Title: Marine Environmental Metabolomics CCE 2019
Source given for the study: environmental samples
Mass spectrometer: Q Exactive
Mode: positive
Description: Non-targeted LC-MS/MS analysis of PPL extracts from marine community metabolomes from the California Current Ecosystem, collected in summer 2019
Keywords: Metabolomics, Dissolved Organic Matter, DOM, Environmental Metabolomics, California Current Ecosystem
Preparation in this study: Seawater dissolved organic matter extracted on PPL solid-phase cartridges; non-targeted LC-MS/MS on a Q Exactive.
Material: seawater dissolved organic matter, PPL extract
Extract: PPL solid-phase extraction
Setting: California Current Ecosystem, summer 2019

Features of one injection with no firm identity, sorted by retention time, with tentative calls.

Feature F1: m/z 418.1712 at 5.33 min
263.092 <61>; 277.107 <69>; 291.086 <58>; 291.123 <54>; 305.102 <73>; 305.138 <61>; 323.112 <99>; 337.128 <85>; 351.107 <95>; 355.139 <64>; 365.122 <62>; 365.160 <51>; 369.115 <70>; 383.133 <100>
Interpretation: Ion C18H28NO10+, likely [M+NH4]+ of C18H24O10; structure open.
Annotated peaks: 355.139: C17H23O8+; 351.107: C17H19O8+; 337.128: C17H21O7+; 323.112: C16H19O7+; 305.138: C17H21O5+; 305.102: C16H17O6+; 291.086: C15H15O6+; 277.107: C15H17O5+

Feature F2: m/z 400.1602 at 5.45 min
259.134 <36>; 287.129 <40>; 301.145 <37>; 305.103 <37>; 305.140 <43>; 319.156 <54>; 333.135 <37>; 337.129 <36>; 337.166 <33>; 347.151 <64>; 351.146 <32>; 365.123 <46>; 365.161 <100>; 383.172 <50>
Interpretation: Ion C18H26NO9+, likely [M+NH4]+ of C18H22O9; structure open.
Annotated peaks: 365.123: C18H21O8+; 337.129: C17H21O7+; 305.140: C17H21O5+; 305.103: C16H17O6+; 287.129: C17H19O4+; 259.134: C16H19O3+

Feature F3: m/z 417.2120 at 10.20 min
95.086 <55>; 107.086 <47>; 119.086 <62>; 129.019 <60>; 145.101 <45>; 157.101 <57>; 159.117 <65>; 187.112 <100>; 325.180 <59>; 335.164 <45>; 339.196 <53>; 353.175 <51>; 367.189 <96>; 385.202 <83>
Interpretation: Ion formula probably C20H33O9+.
Annotated peaks: 187.112: C13H15O+; 159.117: C12H15+; 157.101: C12H13+; 145.101: C11H13+; 129.019: C5H5O4+; 119.086: C9H11+; 107.086: C8H11+; 95.086: C7H11+

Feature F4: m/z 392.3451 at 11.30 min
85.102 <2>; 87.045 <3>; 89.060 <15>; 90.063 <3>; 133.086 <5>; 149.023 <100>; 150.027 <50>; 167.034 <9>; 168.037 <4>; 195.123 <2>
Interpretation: Ion formula C22H47O5+; adduct and structure open. What was isolated is the M+1 isotope of that ion.

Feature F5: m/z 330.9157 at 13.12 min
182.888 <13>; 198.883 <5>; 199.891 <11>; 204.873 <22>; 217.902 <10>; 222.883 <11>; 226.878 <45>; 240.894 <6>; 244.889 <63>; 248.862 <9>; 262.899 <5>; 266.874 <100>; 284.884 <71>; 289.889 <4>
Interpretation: Reads as inorganic or metal-containing ion.

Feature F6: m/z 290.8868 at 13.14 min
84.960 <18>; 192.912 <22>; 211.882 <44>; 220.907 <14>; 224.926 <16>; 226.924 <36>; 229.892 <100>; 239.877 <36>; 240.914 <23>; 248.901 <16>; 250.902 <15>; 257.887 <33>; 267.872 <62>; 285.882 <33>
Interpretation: Reads as inorganic or metal-containing ion.
